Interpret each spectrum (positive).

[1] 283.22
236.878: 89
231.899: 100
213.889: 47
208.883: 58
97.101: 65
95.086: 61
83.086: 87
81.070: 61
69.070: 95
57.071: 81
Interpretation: Small ions: 97.101 C7H13+, 95.086 C7H11+, 83.086 C6H11+, 81.070 C6H9+, 69.070 C5H9+, 57.071 C4H9+. RT = 379 s

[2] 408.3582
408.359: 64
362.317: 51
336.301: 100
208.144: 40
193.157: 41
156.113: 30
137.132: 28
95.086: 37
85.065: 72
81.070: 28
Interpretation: Small ions: 156.113 C7H14N3O+, 137.132 C10H17+, 95.086 C7H11+, 85.065 C5H9O+, 81.070 C6H9+. RT = 379 s

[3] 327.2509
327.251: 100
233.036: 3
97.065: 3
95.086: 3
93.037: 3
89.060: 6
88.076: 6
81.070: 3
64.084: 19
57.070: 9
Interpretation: Small ions: 97.065 C6H9O+, 95.086 C7H11+, 89.060 C4H9O2+, 88.076 C4H10NO+, 81.070 C6H9+, 57.070 C4H9+. Possible markers: 89.060 (polyethylene glycol unit). RT = 381 s

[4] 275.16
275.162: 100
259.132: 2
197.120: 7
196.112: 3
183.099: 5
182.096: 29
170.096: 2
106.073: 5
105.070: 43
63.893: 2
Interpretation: Small ions: 105.070 C8H9+. RT = 385 s

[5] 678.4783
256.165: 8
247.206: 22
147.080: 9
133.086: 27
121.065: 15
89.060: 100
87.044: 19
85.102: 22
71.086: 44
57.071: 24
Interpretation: Small ions: 133.086 C6H13O3+, 121.065 C8H9O+, 89.060 C4H9O2+, 87.044 C4H7O2+, 85.102 C6H13+, 71.086 C5H11+, 57.071 C4H9+. Possible markers: 133.086 (polyethylene glycol unit), 89.060 (polyethylene glycol unit). RT = 386 s

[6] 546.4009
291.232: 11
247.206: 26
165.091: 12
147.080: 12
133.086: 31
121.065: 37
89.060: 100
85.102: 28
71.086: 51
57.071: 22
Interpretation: Small ions: 121.065 C8H9O+, 89.060 C4H9O2+, 85.102 C6H13+, 71.086 C5H11+, 57.071 C4H9+. Possible markers: 89.060 (polyethylene glycol unit). RT = 387 s

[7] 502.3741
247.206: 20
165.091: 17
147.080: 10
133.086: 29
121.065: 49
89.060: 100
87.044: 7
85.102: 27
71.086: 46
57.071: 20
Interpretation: Small ions: 121.065 C8H9O+, 89.060 C4H9O2+, 87.044 C4H7O2+, 85.102 C6H13+, 71.086 C5H11+, 57.071 C4H9+. Possible markers: 89.060 (polyethylene glycol unit). RT = 388 s

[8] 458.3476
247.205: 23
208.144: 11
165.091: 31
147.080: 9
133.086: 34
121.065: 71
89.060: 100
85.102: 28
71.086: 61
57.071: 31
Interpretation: Small ions: 121.065 C8H9O+, 89.060 C4H9O2+, 85.102 C6H13+, 71.086 C5H11+, 57.071 C4H9+. Possible markers: 89.060 (polyethylene glycol unit). RT = 388 s

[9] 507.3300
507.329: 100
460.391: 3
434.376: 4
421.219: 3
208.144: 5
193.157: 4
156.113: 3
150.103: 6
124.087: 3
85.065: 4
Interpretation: Small ions: 156.113 C7H14N3O+, 150.103 C8H12N3+, 124.087 C6H10N3+, 85.065 C5H9O+. RT = 388 s

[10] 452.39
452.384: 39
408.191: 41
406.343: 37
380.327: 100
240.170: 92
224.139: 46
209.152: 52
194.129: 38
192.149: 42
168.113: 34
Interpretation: Small ions: 168.113 C8H14N3O+. RT = 390 s

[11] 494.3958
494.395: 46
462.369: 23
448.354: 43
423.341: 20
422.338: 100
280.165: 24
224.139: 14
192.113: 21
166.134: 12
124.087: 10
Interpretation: Small ions: 166.134 C9H16N3+, 124.087 C6H10N3+. RT = 390 s

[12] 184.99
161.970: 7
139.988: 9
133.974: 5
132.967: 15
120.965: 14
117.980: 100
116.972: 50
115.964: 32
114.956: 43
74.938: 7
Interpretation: Likely inorganic or metal-containing ion. RT = 391 s

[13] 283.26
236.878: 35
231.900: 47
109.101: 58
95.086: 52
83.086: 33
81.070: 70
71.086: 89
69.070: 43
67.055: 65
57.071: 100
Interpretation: Small ions: 83.086 C6H11+, 81.070 C6H9+, 71.086 C5H11+, 69.070 C5H9+, 67.055 C5H7+, 57.071 C4H9+. RT = 391 s

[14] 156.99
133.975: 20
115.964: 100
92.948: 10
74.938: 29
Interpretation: Likely inorganic or metal-containing ion. RT = 392 s

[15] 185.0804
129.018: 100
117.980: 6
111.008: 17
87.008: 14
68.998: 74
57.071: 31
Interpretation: Small ions: 111.008 C5H3O3+, 87.008 C3H3O3+, 57.071 C4H9+. RT = 396 s

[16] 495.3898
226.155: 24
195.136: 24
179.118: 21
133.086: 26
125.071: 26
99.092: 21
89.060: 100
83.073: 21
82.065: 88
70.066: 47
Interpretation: Small ions: 99.092 C5H11N2+, 89.060 C4H9O2+, 82.065 C5H8N+, 70.066 C4H8N+. Possible markers: 89.060 (polyethylene glycol unit), 70.066 (proline immonium). RT = 399 s

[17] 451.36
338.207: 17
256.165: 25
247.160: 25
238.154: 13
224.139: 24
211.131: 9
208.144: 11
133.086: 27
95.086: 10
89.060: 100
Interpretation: Small ions: 95.086 C7H11+, 89.060 C4H9O2+. Possible markers: 89.060 (polyethylene glycol unit). RT = 399 s

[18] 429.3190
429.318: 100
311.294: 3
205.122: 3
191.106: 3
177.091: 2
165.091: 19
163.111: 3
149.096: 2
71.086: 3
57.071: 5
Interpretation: Small ions: 71.086 C5H11+, 57.071 C4H9+. RT = 401 s

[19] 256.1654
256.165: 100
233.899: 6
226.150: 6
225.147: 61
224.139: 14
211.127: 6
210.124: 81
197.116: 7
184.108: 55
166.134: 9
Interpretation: Small ions: 166.134 C9H16N3+. RT = 402 s

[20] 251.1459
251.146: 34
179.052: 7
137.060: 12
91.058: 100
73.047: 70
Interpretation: Likely metal adduct ion. RT = 402 s

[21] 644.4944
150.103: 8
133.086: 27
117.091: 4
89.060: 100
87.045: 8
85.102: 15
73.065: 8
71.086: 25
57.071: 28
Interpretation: Small ions: 150.103 C8H12N3+, 133.086 C6H13O3+, 89.060 C4H9O2+, 87.045 C4H7O2+, 85.102 C6H13+, 73.065 C4H9O+, 71.086 C5H11+, 57.071 C4H9+. Possible markers: 133.086 (polyethylene glycol unit), 89.060 (polyethylene glycol unit). RT = 404 s

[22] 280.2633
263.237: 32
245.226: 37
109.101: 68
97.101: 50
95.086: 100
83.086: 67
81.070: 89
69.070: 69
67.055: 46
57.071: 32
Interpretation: Small ions: 109.101 C8H13+, 97.101 C7H13+, 95.086 C7H11+, 83.086 C6H11+, 81.070 C6H9+, 69.070 C5H9+, 67.055 C5H7+, 57.071 C4H9+. RT = 404 s

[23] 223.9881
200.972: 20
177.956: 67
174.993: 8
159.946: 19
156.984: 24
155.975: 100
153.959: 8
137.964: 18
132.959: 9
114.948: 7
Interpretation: Likely inorganic or metal-containing ion. RT = 405 s

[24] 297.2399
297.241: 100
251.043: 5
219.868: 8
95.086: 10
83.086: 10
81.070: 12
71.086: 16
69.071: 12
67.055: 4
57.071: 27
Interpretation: Small ions: 95.086 C7H11+, 83.086 C6H11+, 81.070 C6H9+, 71.086 C5H11+, 69.071 C5H9+, 67.055 C5H7+, 57.071 C4H9+. RT = 405 s

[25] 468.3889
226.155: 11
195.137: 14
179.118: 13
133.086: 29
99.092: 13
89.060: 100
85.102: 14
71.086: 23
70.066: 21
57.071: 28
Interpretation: Small ions: 99.092 C5H11N2+, 89.060 C4H9O2+, 85.102 C6H13+, 71.086 C5H11+, 70.066 C4H8N+, 57.071 C4H9+. Possible markers: 89.060 (polyethylene glycol unit), 70.066 (proline immonium). RT = 406 s

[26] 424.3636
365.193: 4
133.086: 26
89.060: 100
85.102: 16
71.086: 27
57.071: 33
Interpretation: Small ions: 133.086 C6H13O3+, 89.060 C4H9O2+, 85.102 C6H13+, 71.086 C5H11+, 57.071 C4H9+. Possible markers: 133.086 (polyethylene glycol unit), 89.060 (polyethylene glycol unit). RT = 406 s

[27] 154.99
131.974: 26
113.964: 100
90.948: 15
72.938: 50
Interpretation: Likely inorganic or metal-containing ion. RT = 407 s

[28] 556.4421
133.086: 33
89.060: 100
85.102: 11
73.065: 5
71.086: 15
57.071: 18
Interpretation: Small ions: 133.086 C6H13O3+, 89.060 C4H9O2+, 85.102 C6H13+, 73.065 C4H9O+, 71.086 C5H11+, 57.071 C4H9+. Possible markers: 133.086 (polyethylene glycol unit), 89.060 (polyethylene glycol unit). RT = 408 s

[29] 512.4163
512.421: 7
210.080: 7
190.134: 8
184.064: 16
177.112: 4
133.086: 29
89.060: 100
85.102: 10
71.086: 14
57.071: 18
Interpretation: Small ions: 133.086 C6H13O3+, 89.060 C4H9O2+, 85.102 C6H13+, 71.086 C5H11+, 57.071 C4H9+. Possible markers: 133.086 (polyethylene glycol unit), 89.060 (polyethylene glycol unit). RT = 408 s

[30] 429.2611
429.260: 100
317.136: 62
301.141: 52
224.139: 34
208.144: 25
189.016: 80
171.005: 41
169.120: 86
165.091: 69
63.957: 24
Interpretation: Not annotated. RT = 411 s

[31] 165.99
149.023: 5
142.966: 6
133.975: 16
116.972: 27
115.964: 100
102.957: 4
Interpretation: Likely inorganic or metal-containing ion. RT = 412 s

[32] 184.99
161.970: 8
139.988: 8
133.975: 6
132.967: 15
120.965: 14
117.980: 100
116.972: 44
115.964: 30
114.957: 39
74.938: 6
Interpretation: Likely inorganic or metal-containing ion. RT = 416 s

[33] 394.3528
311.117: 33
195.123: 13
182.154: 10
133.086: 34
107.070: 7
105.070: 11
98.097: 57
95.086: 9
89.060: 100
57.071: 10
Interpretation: Small ions: 107.070 C4H11O3+, 105.070 C8H9+, 98.097 C6H12N+, 95.086 C7H11+, 89.060 C4H9O2+, 57.071 C4H9+. Possible markers: 89.060 (polyethylene glycol unit). RT = 420 s

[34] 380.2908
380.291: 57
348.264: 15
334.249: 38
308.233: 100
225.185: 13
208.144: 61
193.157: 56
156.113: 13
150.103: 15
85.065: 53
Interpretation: Small ions: 156.113 C7H14N3O+, 150.103 C8H12N3+, 85.065 C5H9O+. RT = 426 s

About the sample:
Organism: Euphorbiaceae
Instrument: Q-Exactive Plus
Study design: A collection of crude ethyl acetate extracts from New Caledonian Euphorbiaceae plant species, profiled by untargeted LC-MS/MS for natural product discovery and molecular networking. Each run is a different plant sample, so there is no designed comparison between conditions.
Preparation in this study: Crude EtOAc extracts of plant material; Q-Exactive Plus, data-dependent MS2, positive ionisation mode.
Setting: New Caledonia
Material: plant crude extract
Extract: ethyl acetate
Method: Q-Exactive Plus, ddMS2, positive mode
Data set: New Caledonian Euphorbiaceae part1
Accession: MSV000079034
